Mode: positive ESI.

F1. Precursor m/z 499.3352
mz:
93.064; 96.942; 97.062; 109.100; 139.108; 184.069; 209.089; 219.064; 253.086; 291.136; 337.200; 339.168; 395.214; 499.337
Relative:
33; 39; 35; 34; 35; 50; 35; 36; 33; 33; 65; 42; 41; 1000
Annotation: Composition C29H48NaO5+; not identified further. A better scan would help confirm this. Retention time: 9.2 min.

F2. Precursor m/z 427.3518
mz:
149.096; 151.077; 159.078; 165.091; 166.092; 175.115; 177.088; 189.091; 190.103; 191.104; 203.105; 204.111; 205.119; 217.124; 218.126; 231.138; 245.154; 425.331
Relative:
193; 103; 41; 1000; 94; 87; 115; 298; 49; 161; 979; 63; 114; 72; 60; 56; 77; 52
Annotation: Low-mass fragments fit 165.091 C10H13O2+, 149.096 C10H13O+. Candidate ion formulas, none certain: C29H47O2+, score 0.29; C24H47N2O4+, score 0.11. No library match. Retention time: 8.4 min.

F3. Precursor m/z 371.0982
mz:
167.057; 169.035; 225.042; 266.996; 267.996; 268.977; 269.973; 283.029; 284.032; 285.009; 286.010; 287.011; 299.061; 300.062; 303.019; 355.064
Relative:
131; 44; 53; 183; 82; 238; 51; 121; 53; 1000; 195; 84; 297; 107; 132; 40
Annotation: Reads as siloxane background ion. (p = 0.95). Retention time: 10.0 min.

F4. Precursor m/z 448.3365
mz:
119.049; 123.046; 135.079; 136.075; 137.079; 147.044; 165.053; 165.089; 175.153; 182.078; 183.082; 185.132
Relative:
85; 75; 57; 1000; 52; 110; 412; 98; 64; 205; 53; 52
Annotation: Tentative composition C27H46NO4+. A better scan would help confirm this. (p = 0.67). Retention time: 9.4 min.

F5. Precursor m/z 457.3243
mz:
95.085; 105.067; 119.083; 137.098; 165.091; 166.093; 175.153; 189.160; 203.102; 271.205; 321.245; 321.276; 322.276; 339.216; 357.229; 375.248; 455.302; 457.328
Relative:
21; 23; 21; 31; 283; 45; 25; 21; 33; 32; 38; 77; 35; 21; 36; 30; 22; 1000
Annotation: Low-mass fragments fit 165.091 C10H13O2+, 95.085 C7H11+. Candidate ion formulas, none certain: C24H45N2O6+, score 0.16. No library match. Retention time: 7.2 min.

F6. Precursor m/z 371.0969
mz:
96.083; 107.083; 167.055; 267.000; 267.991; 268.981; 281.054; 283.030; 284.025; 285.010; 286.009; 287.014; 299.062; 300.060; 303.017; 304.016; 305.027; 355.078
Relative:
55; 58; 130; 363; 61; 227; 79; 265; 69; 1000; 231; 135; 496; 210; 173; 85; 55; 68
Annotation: Reads as siloxane background ion. (p = 0.95). Retention time: 11.4 min.

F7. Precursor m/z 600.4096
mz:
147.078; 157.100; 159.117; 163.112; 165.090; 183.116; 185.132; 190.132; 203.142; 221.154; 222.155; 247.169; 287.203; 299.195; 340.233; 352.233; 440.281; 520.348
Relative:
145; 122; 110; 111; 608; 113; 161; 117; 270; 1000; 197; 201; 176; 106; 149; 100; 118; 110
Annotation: Low-mass fragments fit 163.112 C11H15O+, 157.100 C12H13+. No formula scored well. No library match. Retention time: 10.5 min.

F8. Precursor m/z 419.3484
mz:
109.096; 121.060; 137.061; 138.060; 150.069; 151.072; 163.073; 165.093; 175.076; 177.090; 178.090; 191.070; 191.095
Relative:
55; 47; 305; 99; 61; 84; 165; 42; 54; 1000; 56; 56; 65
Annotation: Ion C27H47O3+, likely [M+H]+ of C27H46O3; structure open. Likely class: Prenol lipids. A better scan would help confirm this. (p = 0.84). Retention time: 11.5 min.
Candidates for C27H46O3 [M+H]+, with the chance of each: Cc1cc(O)cc2c1OC(C)(CCCC(C)CCCC(C)CCCC(C)CO)CC2, p=10% | other, p=90%

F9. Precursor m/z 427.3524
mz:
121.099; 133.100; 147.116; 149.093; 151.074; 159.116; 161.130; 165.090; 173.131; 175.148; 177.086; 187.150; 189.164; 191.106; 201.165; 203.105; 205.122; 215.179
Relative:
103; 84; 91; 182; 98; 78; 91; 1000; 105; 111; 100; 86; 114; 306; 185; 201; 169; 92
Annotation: Tentative composition C29H47O2+. A better scan would help confirm this. (p = 0.83). Retention time: 9.6 min.

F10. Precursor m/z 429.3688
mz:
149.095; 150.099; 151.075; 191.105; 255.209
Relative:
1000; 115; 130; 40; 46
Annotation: Candidate ion formulas, none certain: C29H49O2+, score 0.71. If C29H49O2+: fragments: 255.209 C19H27+, 151.075 C9H11O2+, 149.095 C10H13O+. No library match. Retention time: 6.9 min.

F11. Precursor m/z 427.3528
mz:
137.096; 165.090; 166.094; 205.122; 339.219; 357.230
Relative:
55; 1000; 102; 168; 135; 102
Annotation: Ion C29H47O2+, likely [M+H]+ of C29H46O2; structure open. Likely class: Prenol lipids. (p = 0.73). Retention time: 7.1 min.
Candidates for C29H46O2 [M+H]+, with the chance of each: CC(C)=CCCC(C)=CCCC(C)CCCC1(C)CCc2c(C)c(O)c(C)c(C)c2O1, p=30% | CC(C)=CCCC(C)=CCCC(C)=CCCC(C)CCc1c(C)c(O)c(C)c(C)c1O, p=8% | other, p=62%

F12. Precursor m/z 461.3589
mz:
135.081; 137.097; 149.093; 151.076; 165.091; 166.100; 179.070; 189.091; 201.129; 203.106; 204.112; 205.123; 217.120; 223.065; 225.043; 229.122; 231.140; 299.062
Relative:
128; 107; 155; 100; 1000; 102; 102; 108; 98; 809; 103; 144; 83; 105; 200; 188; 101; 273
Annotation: Tentative composition C29H49O4+. Likely class: Prenol lipids. (p = 0.69). Retention time: 8.5 min.
Candidates for C29H48O4 [M+H]+, with the chance of each: 13'-carboxy-alpha-tocopherol, Cc1c(C)c2c(c(C)c1O)CCC(C)(CCCC(C)CCCC(C)CCCC(C)C(=O)O)O2, p=30% | Cc1c(C)c2c(c(C)c1O)CC1(OO1)C(C)(CCCC(C)CCCC(C)CCCC(C)C)O2, p=10% | Cc1c(C)c2c(c(C)c1O)CC(=O)C(C)(CCCC(C)CCCC(C)CCCC(C)CO)O2 (in silico), p=4% | other, p=56%

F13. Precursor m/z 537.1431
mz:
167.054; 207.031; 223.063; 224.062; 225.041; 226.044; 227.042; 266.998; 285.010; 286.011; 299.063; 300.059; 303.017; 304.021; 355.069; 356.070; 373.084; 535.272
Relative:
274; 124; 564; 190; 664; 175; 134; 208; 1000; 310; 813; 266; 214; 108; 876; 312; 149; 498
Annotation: Reads as siloxane background ion. (p = 0.95). Retention time: 10.1 min.

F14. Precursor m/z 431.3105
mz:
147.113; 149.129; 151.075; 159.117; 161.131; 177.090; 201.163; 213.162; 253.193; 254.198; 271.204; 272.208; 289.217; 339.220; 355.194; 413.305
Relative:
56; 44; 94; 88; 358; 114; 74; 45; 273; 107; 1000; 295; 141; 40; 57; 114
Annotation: Ion C22H43N2O6+, likely [M+H]+ of C22H42N2O6; structure open. Likely class: Carboxylic acids and derivatives. A better scan would help confirm this. (p = 0.87). Retention time: 7.2 min.
Candidates for C22H42N2O6 [M+H]+, with the chance of each: N-3-hydroxy-13-methyl-hexadecanoyl glycyl-serine, CC(C)CCCCCCCCCCCC(O)CC(=O)NCC(=O)NC(CO)C(=O)O, p=24% | CCCCCCCCCCCCCCC(O)CC(=O)NCC(=O)NC(CO)C(=O)O (in silico), p=4% | other, p=72%

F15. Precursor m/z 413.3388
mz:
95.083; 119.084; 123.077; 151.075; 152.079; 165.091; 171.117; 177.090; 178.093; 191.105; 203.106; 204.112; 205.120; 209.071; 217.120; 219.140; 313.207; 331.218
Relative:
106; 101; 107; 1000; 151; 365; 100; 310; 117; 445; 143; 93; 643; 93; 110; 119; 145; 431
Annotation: Low-mass fragments fit 171.117 C13H15+. No formula scored well. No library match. Retention time: 8.9 min.

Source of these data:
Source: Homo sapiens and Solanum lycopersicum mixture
MS platform: maXis
Sample: material: mixture of human serum (NIST SRM 1950), human fecal extracts and tomato seedling extract; extract: 70/30 methanol/water, SPE Oasis HLB; serum percent: 50
Study: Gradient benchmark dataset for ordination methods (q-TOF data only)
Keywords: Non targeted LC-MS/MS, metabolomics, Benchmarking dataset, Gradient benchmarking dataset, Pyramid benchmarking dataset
